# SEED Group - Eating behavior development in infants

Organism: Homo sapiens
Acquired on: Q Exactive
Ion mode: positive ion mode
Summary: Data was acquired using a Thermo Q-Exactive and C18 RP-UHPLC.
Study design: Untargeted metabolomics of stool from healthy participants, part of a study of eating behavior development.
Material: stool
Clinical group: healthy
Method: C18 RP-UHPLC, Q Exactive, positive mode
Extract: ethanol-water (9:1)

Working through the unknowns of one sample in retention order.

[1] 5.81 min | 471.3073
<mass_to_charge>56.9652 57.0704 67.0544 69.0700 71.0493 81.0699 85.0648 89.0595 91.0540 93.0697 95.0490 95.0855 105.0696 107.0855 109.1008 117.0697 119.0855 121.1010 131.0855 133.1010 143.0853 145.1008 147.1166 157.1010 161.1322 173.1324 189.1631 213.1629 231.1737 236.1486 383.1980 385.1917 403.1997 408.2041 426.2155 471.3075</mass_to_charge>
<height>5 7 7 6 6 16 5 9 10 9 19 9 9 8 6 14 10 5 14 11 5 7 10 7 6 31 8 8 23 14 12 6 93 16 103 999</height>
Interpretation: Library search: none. No confident formula. Low-mass fragments fit 173.1324 C13H17+, 147.1166 C11H15+, 131.0855 C10H11+, 119.0855 C9H11+, 117.0697 C9H9+, 95.0490 C6H7O+, 91.0540 C7H7+, 81.0699 C6H9+.

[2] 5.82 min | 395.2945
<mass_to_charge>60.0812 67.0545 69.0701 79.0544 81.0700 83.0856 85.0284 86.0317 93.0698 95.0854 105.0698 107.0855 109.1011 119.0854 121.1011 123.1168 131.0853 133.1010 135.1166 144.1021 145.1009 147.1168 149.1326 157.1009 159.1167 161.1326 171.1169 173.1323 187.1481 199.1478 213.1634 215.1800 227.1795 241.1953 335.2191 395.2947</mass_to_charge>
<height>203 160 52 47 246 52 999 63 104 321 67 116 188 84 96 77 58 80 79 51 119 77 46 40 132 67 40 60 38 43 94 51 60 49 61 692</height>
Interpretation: Ion formula probably C27H39O2+.

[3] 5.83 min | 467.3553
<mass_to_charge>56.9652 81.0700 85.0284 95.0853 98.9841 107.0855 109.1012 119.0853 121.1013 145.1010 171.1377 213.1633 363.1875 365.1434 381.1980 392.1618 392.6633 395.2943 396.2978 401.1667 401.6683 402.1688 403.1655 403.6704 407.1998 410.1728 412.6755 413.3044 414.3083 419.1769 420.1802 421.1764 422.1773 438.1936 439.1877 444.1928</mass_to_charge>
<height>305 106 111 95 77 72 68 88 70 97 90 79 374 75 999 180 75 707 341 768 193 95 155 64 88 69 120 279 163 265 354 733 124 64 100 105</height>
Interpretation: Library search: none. No confident formula. Low-mass fragments fit 171.1377 C10H19O2+, 145.1010 C11H13+, 121.1013 C9H13+, 119.0853 C9H11+, 107.0855 C8H11+, 95.0853 C7H11+, 85.0284 C4H5O2+, 81.0700 C6H9+.

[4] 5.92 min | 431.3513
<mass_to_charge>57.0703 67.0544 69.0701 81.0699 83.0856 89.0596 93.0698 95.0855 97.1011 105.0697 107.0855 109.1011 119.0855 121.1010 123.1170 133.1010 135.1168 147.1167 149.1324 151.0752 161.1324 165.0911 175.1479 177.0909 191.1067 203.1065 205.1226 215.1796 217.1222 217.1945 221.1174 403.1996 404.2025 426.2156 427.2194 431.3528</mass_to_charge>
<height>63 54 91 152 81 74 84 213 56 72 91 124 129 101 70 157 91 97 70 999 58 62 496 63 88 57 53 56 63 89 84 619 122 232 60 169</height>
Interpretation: Ion formula probably C28H47O3+.

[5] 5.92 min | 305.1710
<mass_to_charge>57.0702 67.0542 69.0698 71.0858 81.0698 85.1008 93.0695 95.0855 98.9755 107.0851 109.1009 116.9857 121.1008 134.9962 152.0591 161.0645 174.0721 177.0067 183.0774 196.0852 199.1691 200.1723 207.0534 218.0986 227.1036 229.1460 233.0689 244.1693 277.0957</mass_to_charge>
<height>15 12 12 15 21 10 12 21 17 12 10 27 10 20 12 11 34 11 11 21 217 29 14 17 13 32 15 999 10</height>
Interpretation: Ion formula probably C16H26NaO4+. This ion alone may not settle the call.

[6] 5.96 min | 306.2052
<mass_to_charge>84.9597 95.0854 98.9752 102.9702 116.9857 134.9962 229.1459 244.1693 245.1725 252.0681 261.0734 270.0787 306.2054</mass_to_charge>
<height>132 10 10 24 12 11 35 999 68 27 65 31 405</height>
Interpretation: Likely formula C18H27NO3 ([M+H]+, ion C18H28NO3+).

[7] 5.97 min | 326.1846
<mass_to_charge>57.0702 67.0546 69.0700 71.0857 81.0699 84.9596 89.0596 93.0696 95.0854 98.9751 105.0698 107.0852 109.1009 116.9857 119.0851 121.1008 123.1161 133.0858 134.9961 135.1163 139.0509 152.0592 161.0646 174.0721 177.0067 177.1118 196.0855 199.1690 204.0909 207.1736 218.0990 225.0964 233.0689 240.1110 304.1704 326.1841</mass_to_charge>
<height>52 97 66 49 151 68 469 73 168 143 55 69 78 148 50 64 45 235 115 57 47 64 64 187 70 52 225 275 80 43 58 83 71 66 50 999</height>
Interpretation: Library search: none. No confident formula. Low-mass fragments fit 109.1009 C8H13+, 107.0852 C8H11+, 95.0854 C7H11+, 93.0696 C7H9+, 89.0596 C4H9O2+, 81.0699 C6H9+, 69.0700 C5H9+, 67.0546 C5H7+. Commonly read as 89.0596 (polyethylene glycol unit), though other structures fit.

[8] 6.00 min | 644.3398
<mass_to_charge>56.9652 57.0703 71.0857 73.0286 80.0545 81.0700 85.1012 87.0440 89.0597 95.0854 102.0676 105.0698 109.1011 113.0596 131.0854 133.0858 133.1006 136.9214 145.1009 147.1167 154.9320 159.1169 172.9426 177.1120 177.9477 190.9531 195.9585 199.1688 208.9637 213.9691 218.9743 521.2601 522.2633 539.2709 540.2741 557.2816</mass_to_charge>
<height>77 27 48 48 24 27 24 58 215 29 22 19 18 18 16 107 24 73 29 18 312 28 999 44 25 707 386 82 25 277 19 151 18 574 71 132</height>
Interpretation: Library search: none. No confident formula. Low-mass fragments fit 89.0597 C4H9O2+, 87.0440 C4H7O2+. Commonly read as 89.0597 (polyethylene glycol unit), though other structures fit.

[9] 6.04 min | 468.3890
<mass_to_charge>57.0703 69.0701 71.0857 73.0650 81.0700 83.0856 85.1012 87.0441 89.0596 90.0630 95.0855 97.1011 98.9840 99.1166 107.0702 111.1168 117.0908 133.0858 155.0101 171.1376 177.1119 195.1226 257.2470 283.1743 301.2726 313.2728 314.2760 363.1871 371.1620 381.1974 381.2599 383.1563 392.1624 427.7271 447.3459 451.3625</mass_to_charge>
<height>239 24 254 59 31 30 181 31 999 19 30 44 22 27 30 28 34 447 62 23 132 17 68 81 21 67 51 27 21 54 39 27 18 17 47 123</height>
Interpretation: Tentatively Hexaethylene glycol monododecyl ether, CCCCCCCCCCCCOCCOCCOCCOCCOCCOCCO or a related isomer (C24H50O7, [M+NH4]+).
Ranked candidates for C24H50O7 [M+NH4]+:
- Hexaethylene glycol monododecyl ether, CCCCCCCCCCCCOCCOCCOCCOCCOCCOCCO: 0.56
- none of these: 0.44

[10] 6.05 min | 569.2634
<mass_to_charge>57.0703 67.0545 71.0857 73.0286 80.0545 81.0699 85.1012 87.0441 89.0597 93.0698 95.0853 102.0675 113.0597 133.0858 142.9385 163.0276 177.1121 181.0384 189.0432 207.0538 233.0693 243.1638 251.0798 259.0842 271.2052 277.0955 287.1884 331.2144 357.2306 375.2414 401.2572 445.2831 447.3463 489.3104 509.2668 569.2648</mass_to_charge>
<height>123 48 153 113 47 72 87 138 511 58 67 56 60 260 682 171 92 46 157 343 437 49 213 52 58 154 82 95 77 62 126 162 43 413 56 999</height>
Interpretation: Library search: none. No confident formula. Low-mass fragments fit 95.0853 C7H11+, 89.0597 C4H9O2+, 87.0441 C4H7O2+, 85.1012 C6H13+, 81.0699 C6H9+, 73.0286 C3H5O2+, 71.0857 C5H11+, 57.0703 C4H9+. Commonly read as 89.0597 (polyethylene glycol unit), though other structures fit.

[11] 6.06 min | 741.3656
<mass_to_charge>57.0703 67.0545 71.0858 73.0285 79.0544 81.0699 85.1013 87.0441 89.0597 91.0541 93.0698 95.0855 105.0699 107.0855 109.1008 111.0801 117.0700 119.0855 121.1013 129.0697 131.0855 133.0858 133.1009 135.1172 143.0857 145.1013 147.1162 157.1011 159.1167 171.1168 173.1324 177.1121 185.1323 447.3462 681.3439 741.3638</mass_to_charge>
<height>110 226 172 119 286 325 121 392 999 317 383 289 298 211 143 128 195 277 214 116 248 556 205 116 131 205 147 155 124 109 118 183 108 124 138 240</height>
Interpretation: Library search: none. Formula candidates: C32H57N2O17+, score 0.12; C37H57O15+, score 0.11. Precursor loses C2H4O2 to 681.3439. Low-mass fragments fit 105.0699 C8H9+, 95.0855 C7H11+, 93.0698 C7H9+, 91.0541 C7H7+, 89.0597 C4H9O2+, 87.0441 C4H7O2+, 81.0699 C6H9+, 79.0544 C6H7+. Commonly read as 91.0541 (benzyl or tropylium), 89.0597 (polyethylene glycol unit), though other structures fit.

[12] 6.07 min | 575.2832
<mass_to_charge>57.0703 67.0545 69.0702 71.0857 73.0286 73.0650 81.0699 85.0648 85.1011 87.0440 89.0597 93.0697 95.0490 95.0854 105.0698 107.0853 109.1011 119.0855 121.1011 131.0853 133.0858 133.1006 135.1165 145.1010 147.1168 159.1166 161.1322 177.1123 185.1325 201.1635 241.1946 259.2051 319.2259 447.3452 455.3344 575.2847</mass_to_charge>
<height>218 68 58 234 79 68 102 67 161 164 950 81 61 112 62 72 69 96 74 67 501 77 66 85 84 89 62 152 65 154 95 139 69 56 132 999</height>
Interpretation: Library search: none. Formula candidates: C31H43O10+, score 0.45. Low-mass fragments fit 119.0855 C9H11+, 95.0854 C7H11+, 89.0597 C4H9O2+, 87.0440 C4H7O2+, 85.1011 C6H13+, 81.0699 C6H9+, 71.0857 C5H11+, 57.0703 C4H9+. Commonly read as 89.0597 (polyethylene glycol unit), though other structures fit.

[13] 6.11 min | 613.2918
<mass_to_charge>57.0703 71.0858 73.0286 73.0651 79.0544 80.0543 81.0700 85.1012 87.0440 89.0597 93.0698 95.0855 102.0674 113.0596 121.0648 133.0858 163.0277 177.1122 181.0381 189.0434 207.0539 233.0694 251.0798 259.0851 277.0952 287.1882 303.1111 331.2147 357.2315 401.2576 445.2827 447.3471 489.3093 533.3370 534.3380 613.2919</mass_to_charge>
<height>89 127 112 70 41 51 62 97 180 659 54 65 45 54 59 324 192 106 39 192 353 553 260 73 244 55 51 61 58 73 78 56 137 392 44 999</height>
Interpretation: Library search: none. No confident formula. Precursor loses SO3 to 533.3370. Low-mass fragments fit 95.0855 C7H11+, 89.0597 C4H9O2+, 87.0440 C4H7O2+, 85.1012 C6H13+, 73.0651 C4H9O+, 73.0286 C3H5O2+, 71.0858 C5H11+, 57.0703 C4H9+. Commonly read as 89.0597 (polyethylene glycol unit), though other structures fit.

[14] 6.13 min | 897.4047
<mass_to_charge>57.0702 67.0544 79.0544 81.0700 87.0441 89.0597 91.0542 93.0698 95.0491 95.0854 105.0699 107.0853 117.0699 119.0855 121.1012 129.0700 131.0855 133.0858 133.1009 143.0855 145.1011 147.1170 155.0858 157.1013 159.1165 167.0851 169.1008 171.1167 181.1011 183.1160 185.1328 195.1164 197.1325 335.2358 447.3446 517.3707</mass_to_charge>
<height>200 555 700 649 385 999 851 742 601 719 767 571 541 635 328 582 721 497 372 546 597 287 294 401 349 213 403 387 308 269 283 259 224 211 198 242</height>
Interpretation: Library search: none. No confident formula. Low-mass fragments fit 131.0855 C10H11+, 105.0699 C8H9+, 95.0854 C7H11+, 93.0698 C7H9+, 91.0542 C7H7+, 89.0597 C4H9O2+, 81.0700 C6H9+, 79.0544 C6H7+. Commonly read as 91.0542 (benzyl or tropylium), 89.0597 (polyethylene glycol unit), though other structures fit.

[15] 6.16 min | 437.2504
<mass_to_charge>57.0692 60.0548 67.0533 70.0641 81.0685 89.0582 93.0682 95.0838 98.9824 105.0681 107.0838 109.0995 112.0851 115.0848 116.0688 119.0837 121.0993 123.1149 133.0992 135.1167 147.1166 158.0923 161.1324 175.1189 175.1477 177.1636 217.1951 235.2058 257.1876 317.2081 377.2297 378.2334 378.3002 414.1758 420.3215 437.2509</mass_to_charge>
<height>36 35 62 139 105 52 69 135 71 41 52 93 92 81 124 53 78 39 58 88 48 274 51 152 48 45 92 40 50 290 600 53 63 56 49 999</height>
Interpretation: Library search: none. No confident formula. Precursor loses C2H4O2 to 377.2297. Low-mass fragments fit 161.1324 C12H17+, 158.0923 C6H12N3O2+, 147.1166 C11H15+, 135.1167 C10H15+, 57.0692 C4H9+.

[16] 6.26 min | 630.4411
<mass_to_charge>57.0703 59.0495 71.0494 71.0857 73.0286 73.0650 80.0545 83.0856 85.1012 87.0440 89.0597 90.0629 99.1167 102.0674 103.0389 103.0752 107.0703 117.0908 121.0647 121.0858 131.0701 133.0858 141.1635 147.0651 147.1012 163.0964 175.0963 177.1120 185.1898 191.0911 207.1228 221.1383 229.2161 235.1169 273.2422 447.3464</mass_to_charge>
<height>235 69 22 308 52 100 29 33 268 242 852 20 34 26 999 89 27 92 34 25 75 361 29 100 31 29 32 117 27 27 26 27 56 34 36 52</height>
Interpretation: Tentatively CCCCCCCCCCOCCOCCOCCOCCOCCOCCOCCOCCOCCOCC(=O)O or a related isomer (C30H60O12, [M+NH4]+).
Ranked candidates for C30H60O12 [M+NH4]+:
- CCCCCCCCCCOCCOCCOCCOCCOCCOCCOCCOCCOCCOCC(=O)O: 0.70
- none of these: 0.30
